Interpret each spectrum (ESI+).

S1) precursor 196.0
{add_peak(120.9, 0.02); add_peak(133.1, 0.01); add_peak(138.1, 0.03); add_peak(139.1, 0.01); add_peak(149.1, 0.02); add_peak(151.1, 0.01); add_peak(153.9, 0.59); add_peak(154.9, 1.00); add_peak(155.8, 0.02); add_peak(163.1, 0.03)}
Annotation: Reads as inorganic or metal-containing ion. A better scan would help confirm this. Elutes at 22.0 min.

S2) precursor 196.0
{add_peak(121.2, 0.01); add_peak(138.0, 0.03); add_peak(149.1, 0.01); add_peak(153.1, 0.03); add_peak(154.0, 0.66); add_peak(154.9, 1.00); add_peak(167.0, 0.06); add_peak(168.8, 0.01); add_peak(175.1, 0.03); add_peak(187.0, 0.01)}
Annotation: Reads as inorganic or metal-containing ion. A better scan would help confirm this. Elutes at 22.2 min.

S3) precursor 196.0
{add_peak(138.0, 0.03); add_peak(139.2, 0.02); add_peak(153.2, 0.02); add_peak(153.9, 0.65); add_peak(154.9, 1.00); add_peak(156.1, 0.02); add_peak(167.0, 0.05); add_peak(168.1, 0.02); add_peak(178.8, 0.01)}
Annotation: Reads as inorganic or metal-containing ion. A better scan would help confirm this. Elutes at 22.5 min.

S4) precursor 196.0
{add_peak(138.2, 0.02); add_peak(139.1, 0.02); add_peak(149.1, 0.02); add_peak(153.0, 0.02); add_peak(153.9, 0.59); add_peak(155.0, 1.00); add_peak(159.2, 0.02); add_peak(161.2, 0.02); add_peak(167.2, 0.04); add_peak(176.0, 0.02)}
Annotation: Reads as inorganic or metal-containing ion. A better scan would help confirm this. Elutes at 22.5 min.

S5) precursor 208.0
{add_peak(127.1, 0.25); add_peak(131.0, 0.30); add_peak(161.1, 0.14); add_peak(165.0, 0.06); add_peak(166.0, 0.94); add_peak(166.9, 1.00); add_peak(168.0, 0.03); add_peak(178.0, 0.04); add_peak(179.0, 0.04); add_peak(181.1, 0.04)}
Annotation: Reads as inorganic or metal-containing ion. Elutes at 22.6 min.

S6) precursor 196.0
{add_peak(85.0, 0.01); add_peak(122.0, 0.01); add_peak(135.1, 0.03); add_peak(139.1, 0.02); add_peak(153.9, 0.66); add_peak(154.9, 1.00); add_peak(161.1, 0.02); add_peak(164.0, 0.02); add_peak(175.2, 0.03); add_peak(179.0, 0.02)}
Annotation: Reads as inorganic or metal-containing ion. A better scan would help confirm this. Elutes at 23.0 min.

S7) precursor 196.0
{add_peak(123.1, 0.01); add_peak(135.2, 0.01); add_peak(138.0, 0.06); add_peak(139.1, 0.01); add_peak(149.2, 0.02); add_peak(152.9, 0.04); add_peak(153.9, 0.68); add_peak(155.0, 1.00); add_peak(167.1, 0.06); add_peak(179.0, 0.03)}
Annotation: Reads as inorganic or metal-containing ion. A better scan would help confirm this. Elutes at 23.0 min.

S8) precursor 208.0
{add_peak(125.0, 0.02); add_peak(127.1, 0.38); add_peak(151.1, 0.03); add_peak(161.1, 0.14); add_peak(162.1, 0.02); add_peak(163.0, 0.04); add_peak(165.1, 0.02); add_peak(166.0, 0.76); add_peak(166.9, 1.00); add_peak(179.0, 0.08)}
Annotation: Reads as inorganic or metal-containing ion. A better scan would help confirm this. Elutes at 23.5 min.

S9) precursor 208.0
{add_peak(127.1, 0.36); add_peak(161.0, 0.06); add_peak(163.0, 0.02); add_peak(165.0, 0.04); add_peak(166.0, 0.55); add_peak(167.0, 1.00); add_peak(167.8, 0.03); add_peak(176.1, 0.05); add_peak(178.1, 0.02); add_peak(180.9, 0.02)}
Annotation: Reads as inorganic or metal-containing ion. Elutes at 24.5 min.

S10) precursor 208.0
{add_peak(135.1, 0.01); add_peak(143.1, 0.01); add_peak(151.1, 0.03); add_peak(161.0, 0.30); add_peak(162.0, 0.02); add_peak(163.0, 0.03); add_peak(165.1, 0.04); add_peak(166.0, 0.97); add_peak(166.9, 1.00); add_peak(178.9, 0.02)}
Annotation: Reads as inorganic or metal-containing ion. A better scan would help confirm this. Elutes at 34.9 min.

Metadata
Species: Thalassiosira pseudonana
Acquired on: Thermo Scientific LTQ FT Ultra
Study design: The study characterizes dissolved organic matter produced by the diatom Thalassiosira pseudonana using untargeted metabolomics. It profiles both intracellular (endo) and extracellular (exo) metabolites.
Preparation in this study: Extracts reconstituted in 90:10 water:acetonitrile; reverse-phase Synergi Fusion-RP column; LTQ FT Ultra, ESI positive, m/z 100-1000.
Extract: 90:10 water:acetonitrile
Method: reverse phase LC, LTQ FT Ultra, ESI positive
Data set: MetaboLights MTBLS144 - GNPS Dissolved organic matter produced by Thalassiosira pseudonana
